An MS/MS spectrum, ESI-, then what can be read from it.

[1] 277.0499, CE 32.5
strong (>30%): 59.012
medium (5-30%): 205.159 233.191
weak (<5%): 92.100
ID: Tentative formulas, best first: C12H10ClN4O2- 0.12. The spectrum may be mixed. tR 92 s.

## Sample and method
Species: Homo sapiens
Mass spectrometer: Thermo Q Exactive Orbitrap
Preparation in this study: 10 million reticulocytes extracted in cold MeOH:MeCN:H2O (5:3:2); UHPLC-MS on Thermo Q Exactive, positive and negative polarity, metabolomics and lipidomics; LipidSearch for lipids.
Material: cultured CD34+-derived reticulocytes
Extract: MeOH:MeCN:H2O (5:3:2)
Method: lipidomics, negative mode
Project: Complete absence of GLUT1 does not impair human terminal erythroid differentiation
